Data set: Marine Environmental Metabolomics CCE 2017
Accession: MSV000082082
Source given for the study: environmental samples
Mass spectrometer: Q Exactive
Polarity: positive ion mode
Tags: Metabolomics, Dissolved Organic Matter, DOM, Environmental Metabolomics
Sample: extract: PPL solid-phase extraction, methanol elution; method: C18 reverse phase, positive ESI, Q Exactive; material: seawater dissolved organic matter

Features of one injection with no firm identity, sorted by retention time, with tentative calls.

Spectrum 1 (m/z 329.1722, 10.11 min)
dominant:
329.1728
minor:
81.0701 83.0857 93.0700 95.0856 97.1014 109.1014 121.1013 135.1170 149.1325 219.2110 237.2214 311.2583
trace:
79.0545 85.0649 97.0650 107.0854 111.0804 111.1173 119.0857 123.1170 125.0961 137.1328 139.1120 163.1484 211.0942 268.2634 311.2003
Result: Low-mass fragments fit 163.1484 C12H19+, 149.1325 C11H17+, 139.1120 C9H15O+, 137.1328 C10H17+, 135.1170 C10H15+, 125.0961 C8H13O+, 123.1170 C9H15+, 121.1013 C9H13+, 119.0857 C9H11+, 111.1173 C8H15+, 111.0804 C7H11O+, 109.1014 C8H13+, 107.0854 C8H11+, 97.1014 C7H13+, 97.0650 C6H9O+, 95.0856 C7H11+, 93.0700 C7H9+, 85.0649 C5H9O+, 83.0857 C6H11+, 81.0701 C6H9+, 79.0545 C6H7+.

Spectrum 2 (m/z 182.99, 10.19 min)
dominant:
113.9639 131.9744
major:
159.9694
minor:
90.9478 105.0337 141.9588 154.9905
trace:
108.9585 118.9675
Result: Reads as inorganic or metal-containing ion.

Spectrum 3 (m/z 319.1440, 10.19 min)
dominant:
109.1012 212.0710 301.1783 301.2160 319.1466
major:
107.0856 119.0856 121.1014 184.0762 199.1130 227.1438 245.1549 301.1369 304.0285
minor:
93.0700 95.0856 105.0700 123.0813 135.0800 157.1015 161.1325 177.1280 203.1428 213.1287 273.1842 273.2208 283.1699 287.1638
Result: Low-mass fragments fit 161.1325 C12H17+, 121.1014 C9H13+, 119.0856 C9H11+, 109.1012 C8H13+, 107.0856 C8H11+, 105.0700 C8H9+, 95.0856 C7H11+, 93.0700 C7H9+.
